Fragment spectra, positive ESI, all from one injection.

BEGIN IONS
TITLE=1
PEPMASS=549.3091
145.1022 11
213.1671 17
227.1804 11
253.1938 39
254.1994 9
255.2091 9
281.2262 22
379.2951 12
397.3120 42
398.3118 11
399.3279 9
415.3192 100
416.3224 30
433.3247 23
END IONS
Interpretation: Ion C27H49O9S+, likely [M+H]+ of C27H48O9S; structure open. Much of the strong signal is not assigned to this ion. Elutes at 306 s.

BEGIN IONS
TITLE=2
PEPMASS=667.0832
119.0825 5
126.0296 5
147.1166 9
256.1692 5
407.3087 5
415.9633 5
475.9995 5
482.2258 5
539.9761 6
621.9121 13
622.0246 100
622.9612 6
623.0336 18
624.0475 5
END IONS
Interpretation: Precursor loses C2H7N to 622.0246. Fragments with one fitting formula: 147.1166 C11H15+. Elutes at 310 s.

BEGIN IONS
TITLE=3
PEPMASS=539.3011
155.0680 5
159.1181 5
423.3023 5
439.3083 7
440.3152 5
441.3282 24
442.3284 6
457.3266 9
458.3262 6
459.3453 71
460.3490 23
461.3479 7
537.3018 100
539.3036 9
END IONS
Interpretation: Tentative composition C27H48NaO7S+. Much of the strong signal is not assigned to this ion. Elutes at 322 s.

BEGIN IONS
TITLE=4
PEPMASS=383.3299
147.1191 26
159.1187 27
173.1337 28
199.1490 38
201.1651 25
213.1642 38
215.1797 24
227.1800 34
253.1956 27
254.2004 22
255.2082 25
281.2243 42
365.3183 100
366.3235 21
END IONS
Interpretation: Ion C27H43O+, likely [M+H-2H2O]+ of C27H46O3; structure open. Class: Steroids and steroid derivatives. Elutes at 325 s.
Fragment ions: 365.3183: C27H41+ (loss of H2O); 281.2243: C21H29+; 255.2082: C19H27+; 253.1956: C19H25+; 227.1800: C17H23+; 215.1797: C16H23+; 213.1642: C16H21+; 201.1651: C15H21+; 199.1490: C15H19+; 173.1337: C13H17+
Ranked candidates for C27H46O3 [M+H-2H2O]+: CC(C)=CCCC(C)C1CCC2C3C(O)CC4CC(O)CCC4(C)C3CC(O)C12C: 11%; none of these: 89%

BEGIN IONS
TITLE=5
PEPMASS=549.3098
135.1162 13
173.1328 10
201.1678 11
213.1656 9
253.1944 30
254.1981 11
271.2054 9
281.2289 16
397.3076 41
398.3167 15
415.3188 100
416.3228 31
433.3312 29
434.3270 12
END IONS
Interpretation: Ion C27H49O9S+, likely [M+H]+ of C27H48O9S; structure open. Much of the strong signal is not assigned to this ion. Elutes at 338 s.

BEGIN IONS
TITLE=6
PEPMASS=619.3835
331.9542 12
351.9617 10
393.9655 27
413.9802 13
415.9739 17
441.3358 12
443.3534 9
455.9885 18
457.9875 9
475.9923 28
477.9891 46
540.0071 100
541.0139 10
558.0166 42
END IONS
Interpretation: Composition C35H55O9+; not identified further. A better scan would help confirm this. Much of the strong signal is not assigned to this ion. Elutes at 339 s.

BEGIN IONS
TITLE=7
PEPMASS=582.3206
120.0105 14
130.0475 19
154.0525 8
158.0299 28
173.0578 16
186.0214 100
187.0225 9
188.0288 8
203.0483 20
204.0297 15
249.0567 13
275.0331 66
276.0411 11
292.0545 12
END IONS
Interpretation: Unassigned. Elutes at 347 s.

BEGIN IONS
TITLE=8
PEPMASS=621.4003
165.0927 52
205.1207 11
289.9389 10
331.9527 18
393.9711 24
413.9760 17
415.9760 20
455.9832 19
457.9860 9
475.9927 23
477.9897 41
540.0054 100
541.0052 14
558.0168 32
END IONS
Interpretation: Tentative composition C35H57O9+. A better scan would help confirm this. Much of the strong signal is not assigned to this ion. Elutes at 390 s.

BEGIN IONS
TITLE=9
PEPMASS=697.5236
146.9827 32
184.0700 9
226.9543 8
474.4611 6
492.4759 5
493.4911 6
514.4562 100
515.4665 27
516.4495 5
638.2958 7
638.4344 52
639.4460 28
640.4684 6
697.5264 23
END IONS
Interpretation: Lipid SM 32:1;O2 (C37H75N2O6P, [M+Na]+); chains and positions are not fixed. A better scan would help confirm this. Elutes at 471 s.
Fragment ions: 697.5264: C37H75N2NaO6P+ (precursor); 640.4684: C34H68NNaO6P+ (loss of C3H7N); 639.4460: C33H65N2NaO6P+ (loss of C4H10); 474.4611: C30H61NNaO+

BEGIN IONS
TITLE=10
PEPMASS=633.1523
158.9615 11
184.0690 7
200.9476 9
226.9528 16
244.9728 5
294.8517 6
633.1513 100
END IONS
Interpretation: Likely siloxane background ion. A better scan would help confirm this. Elutes at 489 s.

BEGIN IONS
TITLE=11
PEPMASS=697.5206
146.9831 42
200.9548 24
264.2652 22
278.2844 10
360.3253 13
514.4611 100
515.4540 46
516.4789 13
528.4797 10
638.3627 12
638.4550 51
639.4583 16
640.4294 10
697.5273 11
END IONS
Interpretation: Tentative composition C39H74N2O6P+. A better scan would help confirm this. Elutes at 507 s.
Fragment ions: 697.5273: C39H74N2O6P+ (precursor); 638.4550: C36H65NO6P+ (loss of C3H9N); 528.4797: C35H62NO2+; 516.4789: C34H62NO2+; 514.4611: C34H60NO2+; 360.3253: C24H42NO+; 278.2844: C19H36N+; 146.9831: C4H4O4P+

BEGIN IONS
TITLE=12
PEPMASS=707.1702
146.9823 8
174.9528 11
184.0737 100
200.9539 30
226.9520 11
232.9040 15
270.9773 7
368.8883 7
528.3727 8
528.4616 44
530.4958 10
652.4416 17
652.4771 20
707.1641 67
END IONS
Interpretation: Likely siloxane background ion. A better scan would help confirm this. Elutes at 515 s.

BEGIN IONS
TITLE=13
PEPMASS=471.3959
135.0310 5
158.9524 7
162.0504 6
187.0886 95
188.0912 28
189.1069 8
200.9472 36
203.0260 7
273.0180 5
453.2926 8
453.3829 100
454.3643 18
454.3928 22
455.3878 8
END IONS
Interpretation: Ion C30H51N2O2+, likely [M+H]+ of C30H50N2O2; structure open. Elutes at 522 s.

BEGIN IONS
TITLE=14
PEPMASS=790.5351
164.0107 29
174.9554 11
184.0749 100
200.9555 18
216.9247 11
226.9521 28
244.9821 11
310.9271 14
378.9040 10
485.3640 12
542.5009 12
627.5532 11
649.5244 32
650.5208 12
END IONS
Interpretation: Tentative composition C45H77NO8P+. Class: Glycerophospholipids. Elutes at 528 s.
Fragment ions: 650.5208: C39H73NO4P+; 244.9821: C8H6O7P+; 184.0749: C12H10NO+; 164.0107: C4H7NO4P+

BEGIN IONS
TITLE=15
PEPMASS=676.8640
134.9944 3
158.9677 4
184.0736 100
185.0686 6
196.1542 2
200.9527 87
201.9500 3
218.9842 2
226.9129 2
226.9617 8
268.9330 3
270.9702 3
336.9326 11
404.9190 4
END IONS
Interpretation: Likely inorganic or metal-containing ion. Elutes at 531 s.

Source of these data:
Source given for the study: animalia
Mass spectrometer: maXis
Preparation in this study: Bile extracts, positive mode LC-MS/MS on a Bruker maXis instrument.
Method: positive mode LC-MS/MS, maXis
Material: bile
Study: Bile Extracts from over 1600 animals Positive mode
Tags: Bile Acids, Animals, Bile Salts
